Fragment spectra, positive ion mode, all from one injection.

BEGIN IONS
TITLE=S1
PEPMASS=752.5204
146.9798 1
184.0722 1
317.2096 1 C18H30NaO3+
331.1807 1
367.3378 6 C27H43+
369.3535 3 C27H45+
370.3534 1
381.3193 2
383.3317 18
384.3336 2
385.3427 1 C25H46NaO+
547.4575 2
547.4783 1
555.5112 2
563.5078 1
569.4534 10
573.5284 1 C38H69O3+
681.5212 2
693.4424 14
699.5316 4 C40H76O7P+
699.5768 1
717.5424 6
734.5469 1
735.4498 1
735.5280 1
735.5612 3
750.1042 1
752.5191 100 C40H76NNaO8P+ (precursor)
END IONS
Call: Ion formula probably C40H76NNaO8P+. Class: Glycerophospholipids. Retention time: 5.6 min.

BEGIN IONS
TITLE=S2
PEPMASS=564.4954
57.0725 3
147.1213 3
155.0724 2
165.1257 7
175.1170 3
207.1744 1
211.1259 2
221.1187 1
231.1773 2
249.1802 3
277.1843 7
365.2490 1
369.3486 6
371.3600 2
463.4069 13
463.4324 1
519.4765 93 C34H63O3+
529.4520 4
547.4189 2
547.4725 52 C35H63O4+
564.4977 100 C35H66NO4+ (precursor)
END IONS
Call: Ion formula probably C35H66NO4+. Retention time: 6.2 min.

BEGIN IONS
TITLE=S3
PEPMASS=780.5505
146.9823 1 C2H5NaO4P+
184.0736 5
185.0764 1
575.5038 3
597.4857 12
721.4777 15 C39H71NaO8P+
758.5694 7
759.5707 9
760.5735 5
761.5783 1
778.0430 1
780.5518 100 C42H80NNaO8P+ (precursor)
END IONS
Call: A weak lead: PC 34:2, C42H80NO8P, [M+Na]+. Retention time: 6.3 min.

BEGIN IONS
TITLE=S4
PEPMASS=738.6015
133.1030 1
145.1020 1
147.1185 1
159.1158 2
175.1471 1
184.0731 1
187.1463 1
241.1958 1
259.2373 2
301.2132 3
317.2199 2
333.2067 1
367.3356 100 C27H43+
368.3421 2
369.3560 5
370.3531 4
371.3539 2
383.3299 14 C27H43O+
384.3354 4
385.3467 12 C27H45O+
573.4927 1
667.5427 2
679.4992 1
685.5504 14
703.5651 2
720.5480 2
721.5675 3
END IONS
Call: Ion formula probably C47H80NO5+. Retention time: 6.2 min.
Chance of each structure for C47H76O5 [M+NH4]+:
CCCCCC(O)C=CC1C(=O)CC(O)C1CC=CCCCC(=O)OC1CCC2(C)C(=CCC3C2CCC2(C)C(C(C)CCCC(C)C)CCC32)C1: 22%
other: 78%

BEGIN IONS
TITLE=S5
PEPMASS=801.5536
203.1429 7 C14H19O+
219.1743 100 C15H23O+
219.7946 1
219.9268 2
220.0206 1
220.1441 5 C12H18N3O+
560.2757 1
566.3580 3
616.3384 2
672.4014 2
728.4634 10 C44H62N3O6+
784.5242 39 C48H70N3O6+
798.9736 4
801.5500 56 C48H73N4O6+ (precursor)
END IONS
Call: [M+NH4]+ of C48H69N3O6; best candidate, uncertain: Irganox 3114, CC(C)(C)c1cc(Cn2c(=O)n(Cc3cc(C(C)(C)C)c(O)c(C(C)(C)C)c3)c(=O)n(Cc3cc(C(C)(C)C)c(O)c(C(C)(C)C)c3)c2=O)cc(C(C)(C)C)c1O. Class: Benzene and substituted derivatives. Retention time: 5.7 min.
Chance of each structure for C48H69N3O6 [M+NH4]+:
Irganox 3114, CC(C)(C)c1cc(Cn2c(=O)n(Cc3cc(C(C)(C)C)c(O)c(C(C)(C)C)c3)c(=O)n(Cc3cc(C(C)(C)C)c(O)c(C(C)(C)C)c3)c2=O)cc(C(C)(C)C)c1O: 66%
other: 34%

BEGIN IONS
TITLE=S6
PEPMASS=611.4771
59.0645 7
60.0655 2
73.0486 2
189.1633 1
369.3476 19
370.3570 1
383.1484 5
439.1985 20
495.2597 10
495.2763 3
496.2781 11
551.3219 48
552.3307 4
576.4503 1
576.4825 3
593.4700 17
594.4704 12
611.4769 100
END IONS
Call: Ion formula probably C38H63N2O4+. This ion alone may not settle the call. Retention time: 5.7 min.

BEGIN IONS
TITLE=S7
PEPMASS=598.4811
135.1162 2
147.1143 2
161.1323 3
175.1478 3
189.1646 1
203.1782 2
212.1325 1
215.1811 3
229.1977 1
243.2113 2
247.2386 1
257.2314 1
259.2410 3
273.2558 1
279.2314 1
297.2505 1
369.3513 100 C27H45+
383.3361 2
397.3831 12 C29H49+
580.4645 2
581.4568 8 C38H61O4+
598.4818 23 C38H64NO4+ (precursor)
END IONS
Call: A weak lead: CE 11:3;O2, C38H60O4, [M+NH4]+. Retention time: 6.2 min.

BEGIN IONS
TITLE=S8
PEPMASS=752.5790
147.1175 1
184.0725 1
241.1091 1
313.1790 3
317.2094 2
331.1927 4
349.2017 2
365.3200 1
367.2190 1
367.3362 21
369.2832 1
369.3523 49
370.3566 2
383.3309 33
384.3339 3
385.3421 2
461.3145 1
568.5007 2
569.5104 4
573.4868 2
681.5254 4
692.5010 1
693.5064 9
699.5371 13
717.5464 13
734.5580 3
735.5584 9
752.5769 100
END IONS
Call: Precursor loses NH3 to 735.5584, H2O + NH3 to 717.5464, C3H9N to 693.5064. Retention time: 6.1 min.

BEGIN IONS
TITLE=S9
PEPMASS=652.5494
121.0986 1
135.1150 1
161.1329 1
173.1367 1
177.1654 1
243.2108 3
261.2231 7 C18H29O+
313.2734 2
317.2396 2
335.2581 10 C21H35O3+
337.2722 1
339.2903 16 C21H39O3+
367.3368 2
369.3519 8
385.3504 2
543.4503 1
592.4440 1
599.5022 62 C39H67O4+
615.5618 1
617.5122 100 C39H69O5+
635.4599 1
635.5237 2
652.5475 14 C39H74NO6+ (precursor)
END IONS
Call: Ion formula probably C39H74NO6+. Retention time: 6.1 min.

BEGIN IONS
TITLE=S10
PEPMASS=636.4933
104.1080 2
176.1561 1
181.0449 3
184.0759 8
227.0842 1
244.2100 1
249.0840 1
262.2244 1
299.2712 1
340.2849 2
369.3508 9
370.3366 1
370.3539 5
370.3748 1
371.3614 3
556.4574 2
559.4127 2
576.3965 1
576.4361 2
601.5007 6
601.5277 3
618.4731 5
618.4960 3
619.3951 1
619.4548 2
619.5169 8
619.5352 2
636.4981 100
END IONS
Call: A weak lead: LPC 26:0, C34H70NO7P, [M+H]+. Retention time: 6.1 min.

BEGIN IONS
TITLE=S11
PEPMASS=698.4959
119.0856 20 C9H11+
413.3262 3
547.3985 5 C33H55O6+
561.3757 2
681.4734 100 C42H65O7+
698.5007 44 C42H68NO7+ (precursor)
END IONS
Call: Ion formula probably C42H68NO7+. Retention time: 6.2 min.
Chance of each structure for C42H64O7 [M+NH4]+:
CCCCCCCCCCCCCCCCCC(=O)OCC(O)C1OC(c2ccc(C)c(C)c2)OC2COC(c3ccc(C)c(C)c3)OC21: 14%
other: 86%

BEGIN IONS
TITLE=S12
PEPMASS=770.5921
184.0714 3
189.1663 2
219.2121 2
257.2231 5
313.1759 3
315.1918 2
331.1935 6
349.2007 6 C20H29O5+
367.2115 7 C20H31O6+
367.3362 55 C27H43+
369.2189 2
369.3525 100 C27H45+
370.3539 9
371.3573 8
383.3300 6 C27H43O+
384.3322 3
385.2205 7 C20H33O7+
385.3414 6
641.4936 6 C44H65O3+
699.5370 9 C47H71O4+
711.4258 3
717.5482 19 C47H73O5+
735.5578 25 C47H75O6+
752.5798 6 C47H78NO6+
753.5641 15 C47H77O7+
753.5900 2
768.0835 3
770.5930 83 C47H80NO7+ (precursor)
END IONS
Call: C47H80NO7+; most likely C47H76O7 as [M+NH4]+. No structure assigned. Class: Steroids and steroid derivatives. This scan alone may not settle the call. Retention time: 5.6 min.

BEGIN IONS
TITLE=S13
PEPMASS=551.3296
147.1139 2
327.0800 19 C18H16O4P+
383.1419 28 C22H24O4P+
439.2034 77 C26H32O4P+
495.2661 51 C30H40O4P+
551.3287 100 C34H48O4P+ (precursor)
END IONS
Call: [M+H]+ of C34H47O4P; best candidate, uncertain: bis(2,4-ditert-butylphenyl) phenyl phosphate, CC(C)(C)c1ccc(OP(=O)(Oc2ccccc2)Oc2ccc(C(C)(C)C)cc2C(C)(C)C)c(C(C)(C)C)c1. Class: Organic phosphoric acids and derivatives. Retention time: 5.6 min.
Chance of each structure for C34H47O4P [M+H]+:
bis(2,4-ditert-butylphenyl) phenyl phosphate, CC(C)(C)c1ccc(OP(=O)(Oc2ccccc2)Oc2ccc(C(C)(C)C)cc2C(C)(C)C)c(C(C)(C)C)c1: 55%
other: 45%

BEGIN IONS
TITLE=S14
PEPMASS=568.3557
327.0782 7 C18H16O4P+
383.1401 18 C22H24O4P+
439.2032 53 C26H32O4P+
495.2648 42 C30H40O4P+
551.3280 100 C34H48O4P+
568.3571 10 C34H51NO4P+ (precursor)
END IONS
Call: C34H51NO4P+; most likely C34H47O4P as [M+NH4]+. No structure assigned. Retention time: 5.7 min.
Chance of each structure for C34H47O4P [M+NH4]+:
bis(2,4-ditert-butylphenyl) phenyl phosphate, CC(C)(C)c1ccc(OP(=O)(Oc2ccccc2)Oc2ccc(C(C)(C)C)cc2C(C)(C)C)c(C(C)(C)C)c1: 22%
CC(C)(C)c1ccc(OP(=O)(Oc2ccc(C(C)(C)C)cc2)Oc2ccc(C(C)(C)C)cc2C(C)(C)C)cc1 (in silico): 12%
other: 66%

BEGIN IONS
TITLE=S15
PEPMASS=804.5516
184.0726 2
347.1755 1
365.1792 1
369.3523 12
370.3544 1
371.3571 1
383.1913 3
401.2002 3
413.2656 1
414.2684 1
419.2106 3
599.5056 1
603.5315 1
604.5411 1
621.4856 5
745.4782 6 C41H71NaO8P+
751.5425 2
769.5471 4
786.5930 3
787.5532 19 C44H79NNaO7P+•
804.5557 100 C44H80NNaO8P+ (precursor)
END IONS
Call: A weak lead: PC 36:4, C44H80NO8P, [M+Na]+. Retention time: 6.1 min.

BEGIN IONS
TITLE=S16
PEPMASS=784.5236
147.1178 3
149.1321 3
161.1322 3
184.0730 29 C7H10N3O3+
219.1740 82 C15H23O+
247.2447 2
259.2392 2
265.1099 4
329.1734 2
347.1862 3
363.1789 5
365.3201 3
367.3350 37
369.3523 100 C27H45+
370.3506 3
381.1890 9
381.3457 6
383.3297 19
385.3505 6
399.2019 10
625.5262 3
713.5150 3
731.5233 5
749.5378 15
766.5543 19
767.3786 4
767.5463 23
782.0280 2
END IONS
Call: [M+H]+ of C48H69N3O6; best candidate, uncertain: Irganox 3114, CC(C)(C)c1cc(Cn2c(=O)n(Cc3cc(C(C)(C)C)c(O)c(C(C)(C)C)c3)c(=O)n(Cc3cc(C(C)(C)C)c(O)c(C(C)(C)C)c3)c2=O)cc(C(C)(C)C)c1O. This scan alone may not settle the call. Retention time: 5.8 min.
Chance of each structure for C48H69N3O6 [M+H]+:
Irganox 3114, CC(C)(C)c1cc(Cn2c(=O)n(Cc3cc(C(C)(C)C)c(O)c(C(C)(C)C)c3)c(=O)n(Cc3cc(C(C)(C)C)c(O)c(C(C)(C)C)c3)c2=O)cc(C(C)(C)C)c1O: 56%
other: 44%

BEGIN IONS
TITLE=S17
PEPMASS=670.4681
105.0707 11 C8H9+
129.0556 1
369.3526 4 C27H45+
413.3263 6 C24H45O5+
533.3834 8 C32H53O6+
547.3640 3
617.5125 2
635.4330 2
653.4415 100 C40H61O7+
670.4694 60 C40H64NO7+ (precursor)
END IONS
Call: [M+NH4]+ of C40H60O7; a weak lead is CCCCCCCCCCCCCCCCCC(=O)OCC(O)C1OC(c2ccc(C)cc2)OC2COC(c3ccc(C)cc3)OC21 or something close to it. Retention time: 5.8 min.
Chance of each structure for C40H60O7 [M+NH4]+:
CCCCCCCCCCCCCCCCCC(=O)OCC(O)C1OC(c2ccc(C)cc2)OC2COC(c3ccc(C)cc3)OC21: 59%
other: 41%

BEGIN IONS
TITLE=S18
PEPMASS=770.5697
184.0738 19 C5H15NO4P+
331.1890 1
349.1992 1
367.2118 1
367.3369 3 C27H43+
369.3529 11 C27H45+
370.3547 1
717.5439 1 C40H78O8P+
735.5567 1
753.5688 1
768.0848 1
770.5708 100 C43H81NO8P+ (precursor)
END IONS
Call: Ion formula probably C43H81NO8P+. Class: Glycerophospholipids. Retention time: 6.1 min.

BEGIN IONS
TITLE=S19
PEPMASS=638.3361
215.1451 1
223.0563 5
271.2045 3
279.1153 2
335.1785 3
369.3546 4 C27H45+
397.0605 1
433.1404 2
453.1231 7 C21H27O7P2+
509.1875 20 C25H35O7P2+
565.2459 18 C29H43O7P2+
621.3104 100 C33H51O7P2+
638.3378 17 C33H54NO7P2+ (precursor)
END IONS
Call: Ion formula probably C33H54NO7P2+. Retention time: 6.1 min.
Chance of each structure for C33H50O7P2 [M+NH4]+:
CC(C)(C)c1ccc(OP2OCC3(CO2)COP(=O)(Oc2ccc(C(C)(C)C)cc2C(C)(C)C)OC3)c(C(C)(C)C)c1: 22%
other: 78%

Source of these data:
Source: Rattus norvegicus
Study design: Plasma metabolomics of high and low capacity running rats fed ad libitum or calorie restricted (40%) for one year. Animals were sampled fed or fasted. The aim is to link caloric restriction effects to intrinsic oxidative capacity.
Method: reversed phase LC-QTOF
Genotype: high capacity runner
Feeding state: Fast
Material: plasma
Time: 52 weeks of diet
Treatment: caloric restriction 40%
Title: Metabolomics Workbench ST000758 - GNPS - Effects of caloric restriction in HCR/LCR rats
Keywords: Metabolomics Workbench, ST000758, MS analysis
